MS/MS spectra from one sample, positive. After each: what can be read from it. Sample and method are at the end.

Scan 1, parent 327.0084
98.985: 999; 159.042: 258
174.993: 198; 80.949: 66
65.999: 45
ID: Tentative composition C9H19Cl3O4P+. Observed at 1.0 min. CE 27.5.

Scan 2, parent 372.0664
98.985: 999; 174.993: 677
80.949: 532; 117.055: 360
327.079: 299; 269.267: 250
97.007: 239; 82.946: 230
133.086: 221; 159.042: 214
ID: Low-mass fragments fit 133.086 C6H13O3+, 117.055 C5H9O3+. Observed at 1.0 min. CE 27.5.

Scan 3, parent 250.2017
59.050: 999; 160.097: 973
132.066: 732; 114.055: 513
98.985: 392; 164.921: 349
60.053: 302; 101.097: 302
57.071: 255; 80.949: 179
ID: Low-mass fragments fit 101.097 C6H13O+. Observed at 1.0 min. CE 27.5.

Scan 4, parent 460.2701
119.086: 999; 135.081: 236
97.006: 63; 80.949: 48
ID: Low-mass fragments fit 135.081 C9H11O+, 119.086 C9H11+. Candidate ion formulas, none certain: C26H38NO6+, score 0.77. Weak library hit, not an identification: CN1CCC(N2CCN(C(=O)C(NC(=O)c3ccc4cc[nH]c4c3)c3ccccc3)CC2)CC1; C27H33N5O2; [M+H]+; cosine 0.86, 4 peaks. Observed at 1.0 min. CE 27.5.

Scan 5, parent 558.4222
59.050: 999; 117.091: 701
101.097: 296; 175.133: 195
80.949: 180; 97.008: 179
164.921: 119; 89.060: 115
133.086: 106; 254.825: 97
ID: [M+NH4]+ of C27H56O10, probably PPG (9), CC(O)COC(C)COC(C)COC(C)COC(C)COC(C)COC(C)COC(C)COC(C)CO. Class: Organooxygen compounds. (p = 0.82). Observed at 1.0 min. CE 27.5.
Candidates for C27H56O10 [M+NH4]+, with the chance of each: PPG (9), CC(O)COC(C)COC(C)COC(C)COC(C)COC(C)COC(C)COC(C)COC(C)CO: 82% | something else: 18%

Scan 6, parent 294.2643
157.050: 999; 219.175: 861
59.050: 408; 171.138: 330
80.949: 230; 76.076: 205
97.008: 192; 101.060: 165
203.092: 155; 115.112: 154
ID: Tentative composition C15H36NO4+. The spectrum may be mixed. Observed at 1.0 min. CE 27.5.

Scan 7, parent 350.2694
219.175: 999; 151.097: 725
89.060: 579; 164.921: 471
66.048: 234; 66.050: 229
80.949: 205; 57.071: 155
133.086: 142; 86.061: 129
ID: Likely formula C21H35NO3 ([M+H]+, ion C21H36NO3+). (p = 0.75) The spectrum may be mixed. Observed at 1.0 min. CE 27.5.

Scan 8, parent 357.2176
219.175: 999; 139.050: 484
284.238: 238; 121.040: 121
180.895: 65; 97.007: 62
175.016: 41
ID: Low-mass fragments fit 139.050 C6H7N2O2+. Observed at 1.0 min. CE 27.5.

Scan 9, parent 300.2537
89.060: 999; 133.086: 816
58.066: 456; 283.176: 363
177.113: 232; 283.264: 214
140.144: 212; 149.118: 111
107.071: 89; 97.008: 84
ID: Tentative composition C17H34NO3+. (p = 0.63) The spectrum may be mixed. Observed at 1.0 min. CE 27.5.

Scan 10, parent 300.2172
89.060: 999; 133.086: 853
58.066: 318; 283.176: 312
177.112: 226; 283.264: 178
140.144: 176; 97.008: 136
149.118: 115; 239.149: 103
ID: Tentative composition C16H30NO4+. (p = 0.81) The spectrum may be mixed. Observed at 1.1 min. CE 27.5.

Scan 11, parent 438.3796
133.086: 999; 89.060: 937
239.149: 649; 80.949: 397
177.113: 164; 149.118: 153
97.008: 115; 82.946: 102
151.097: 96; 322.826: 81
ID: Likely formula C23H48O6 ([M+NH4]+, ion C23H52NO6+). Class: Organooxygen compounds. (p = 0.89). Observed at 1.1 min. CE 27.5.
Candidates for C23H48O6 [M+NH4]+, with the chance of each: 2-[2-[2-[2-(2-tridecoxyethoxy)ethoxy]ethoxy]ethoxy]ethanol, CCCCCCCCCCCCCOCCOCCOCCOCCOCCO: 30% | CCCCCCCCCCCC(C)OCCOCCOCCOCCOCCO (in silico): 7% | something else: 63%

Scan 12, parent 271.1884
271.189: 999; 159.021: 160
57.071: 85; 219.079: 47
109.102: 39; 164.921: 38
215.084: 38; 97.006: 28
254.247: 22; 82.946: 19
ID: The ion is C13H28NaO4+. Another ion of the same compound would help confirm this. Observed at 1.1 min. CE 27.5.

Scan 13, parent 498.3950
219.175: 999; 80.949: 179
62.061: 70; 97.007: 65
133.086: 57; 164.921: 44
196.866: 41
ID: Low-mass fragments fit 133.086 C6H13O3+. Candidate ion formulas, none certain: C32H52NO3+, score 0.30. Observed at 1.1 min. CE 27.5.

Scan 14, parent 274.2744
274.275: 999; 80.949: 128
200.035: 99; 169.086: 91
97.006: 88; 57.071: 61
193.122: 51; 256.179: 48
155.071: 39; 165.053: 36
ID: Tentative composition C16H36NO2+. The spectrum may be mixed. Observed at 1.1 min. CE 27.5.

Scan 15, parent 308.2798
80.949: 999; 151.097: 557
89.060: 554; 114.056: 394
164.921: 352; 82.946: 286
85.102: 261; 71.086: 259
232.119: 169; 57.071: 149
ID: Likely formula C16H34O4 ([M+NH4]+, ion C16H38NO4+). The spectrum may be mixed. Observed at 1.1 min. CE 27.5.

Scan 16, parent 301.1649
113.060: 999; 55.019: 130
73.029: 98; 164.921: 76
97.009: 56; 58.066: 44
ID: Tentative composition C15H25O6+. (p = 0.66) The spectrum may be mixed. Observed at 1.1 min. CE 27.5.
Candidates for C15H24O6 [M+H]+, with the chance of each: 2-[2-(2-prop-2-enoyloxypropoxy)propoxy]propyl prop-2-enoate, C=CC(=O)OCC(C)OCC(C)OCC(C)OC(=O)C=C: 30% | C=CC(=O)OCC(C)OCC(C)OC(C)COC(=O)C=C: 17% | C=CC(=O)OC(C)COCC(C)OCC(C)OC(=O)C=C: 4% | something else: 49%

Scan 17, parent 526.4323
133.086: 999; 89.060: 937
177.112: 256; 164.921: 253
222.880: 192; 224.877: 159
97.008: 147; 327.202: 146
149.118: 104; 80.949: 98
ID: Likely formula C27H56O8 ([M+NH4]+, ion C27H60NO8+). (p = 0.83). Observed at 1.1 min. CE 27.5.
Candidates for C27H56O8 [M+NH4]+, with the chance of each: CCCCCCCCCCCCCOCCOCCOCCOCCOCCOCCOCCO: 44% | CC(C)CCCCCCCCCCOCCOCCOCCOCCOCCOCCOCCO: 8% | something else: 48%

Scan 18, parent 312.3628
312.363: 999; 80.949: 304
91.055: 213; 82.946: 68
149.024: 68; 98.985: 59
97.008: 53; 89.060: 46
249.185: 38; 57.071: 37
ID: Low-mass fragments fit 91.055 C7H7+. The spectrum may be mixed. Observed at 1.1 min. CE 27.5.

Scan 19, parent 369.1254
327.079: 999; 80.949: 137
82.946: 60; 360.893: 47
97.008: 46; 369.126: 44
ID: Precursor loses C3H6 to 327.079. [M+H]+ of C21H21O4P; best candidate, uncertain: 2-Isopropylphenyl diphenyl phosphate, CC(C)c1ccccc1OP(=O)(Oc1ccccc1)Oc1ccccc1. This scan alone may not settle the call. (p = 0.66). Observed at 1.1 min. CE 27.5.
Candidates for C21H21O4P [M+H]+, with the chance of each: 2-Isopropylphenyl diphenyl phosphate, CC(C)c1ccccc1OP(=O)(Oc1ccccc1)Oc1ccccc1: 66% | something else: 34%

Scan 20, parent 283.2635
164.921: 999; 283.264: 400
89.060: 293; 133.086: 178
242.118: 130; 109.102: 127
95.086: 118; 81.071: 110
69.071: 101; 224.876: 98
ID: Tentative composition C18H35O2+. The spectrum may be mixed. Observed at 1.1 min. CE 27.5.

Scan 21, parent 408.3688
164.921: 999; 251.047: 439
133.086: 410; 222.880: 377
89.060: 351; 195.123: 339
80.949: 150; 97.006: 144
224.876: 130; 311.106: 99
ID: Tentative composition C22H50NO5+. This spectrum alone may not be enough to confirm it. Much of the strong signal is not assigned to this ion. The spectrum may be mixed. Observed at 1.1 min. CE 27.5.

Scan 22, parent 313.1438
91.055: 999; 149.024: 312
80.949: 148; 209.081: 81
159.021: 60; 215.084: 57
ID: Likely Benzyl butyl phthalate, CCCCOC(=O)c1ccccc1C(=O)OCc1ccccc1 or a close isomer (C19H20O4, [M+H]+). Class: Benzene and substituted derivatives. (p = 0.83). Observed at 1.1 min. CE 27.5.
Candidates for C19H20O4 [M+H]+, with the chance of each: Benzyl butyl phthalate, CCCCOC(=O)c1ccccc1C(=O)OCc1ccccc1: 83% | something else: 17%

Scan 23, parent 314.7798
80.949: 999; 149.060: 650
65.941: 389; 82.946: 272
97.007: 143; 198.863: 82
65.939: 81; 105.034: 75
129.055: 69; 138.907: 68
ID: Likely inorganic or metal-containing ion. (p = 0.80) The spectrum may be mixed. Observed at 1.2 min. CE 27.5.

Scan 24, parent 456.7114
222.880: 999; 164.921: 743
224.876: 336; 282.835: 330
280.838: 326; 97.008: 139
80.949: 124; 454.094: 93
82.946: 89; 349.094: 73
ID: Likely inorganic or metal-containing ion. (p = 0.80). Observed at 1.2 min. CE 27.5.

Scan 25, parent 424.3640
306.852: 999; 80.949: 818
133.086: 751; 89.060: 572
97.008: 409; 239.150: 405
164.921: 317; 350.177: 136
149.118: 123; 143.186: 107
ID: The ion is C22H50NO6+. Much of the strong signal is not assigned to this ion. The spectrum may be mixed. Observed at 1.2 min. CE 27.5.

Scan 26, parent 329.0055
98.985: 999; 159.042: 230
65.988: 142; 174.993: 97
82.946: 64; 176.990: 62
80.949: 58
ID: Tentative composition C9H19Cl3O4P+. The selected precursor is its M+2 isotope peak. Observed at 1.2 min. CE 27.5.

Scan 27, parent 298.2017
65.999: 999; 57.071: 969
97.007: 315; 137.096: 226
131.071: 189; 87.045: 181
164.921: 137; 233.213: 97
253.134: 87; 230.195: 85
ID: Likely formula C16H24O4 ([M+NH4]+, ion C16H28NO4+). (p = 0.75) The spectrum may be mixed. Observed at 1.2 min. CE 27.5.

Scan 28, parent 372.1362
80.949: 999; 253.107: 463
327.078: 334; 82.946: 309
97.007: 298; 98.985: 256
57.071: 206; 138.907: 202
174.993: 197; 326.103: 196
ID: Precursor loses C2H7N to 327.078. The spectrum may be mixed. Observed at 1.2 min. CE 27.5.

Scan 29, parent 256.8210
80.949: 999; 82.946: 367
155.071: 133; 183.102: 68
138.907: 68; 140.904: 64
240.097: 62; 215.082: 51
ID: Likely inorganic or metal-containing ion. This scan alone may not settle the call. (p = 0.78) The spectrum may be mixed. Observed at 1.2 min. CE 27.5.

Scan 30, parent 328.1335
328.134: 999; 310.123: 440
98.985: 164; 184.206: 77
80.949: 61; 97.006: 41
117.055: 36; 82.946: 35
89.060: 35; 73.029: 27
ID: Precursor loses H2O to 310.123. Low-mass fragments fit 117.055 C5H9O3+, 89.060 C4H9O2+, 73.029 C3H5O2+. The spectrum may be mixed. Observed at 1.2 min. CE 27.5.

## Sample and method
Sample origin: Homo sapiens
MS platform: Thermo Q Exactive Orbitrap
Study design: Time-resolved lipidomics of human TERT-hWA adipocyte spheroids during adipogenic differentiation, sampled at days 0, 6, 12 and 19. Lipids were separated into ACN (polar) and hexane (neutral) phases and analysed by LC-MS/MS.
This injection: material: Adipocyte spheroids; treatment: adipogenic differentiation cocktail; time: day 0; extract: hexane phase; strain: TERT-hWA; method: hexane phase; reversed phase C18; positive mode
Study: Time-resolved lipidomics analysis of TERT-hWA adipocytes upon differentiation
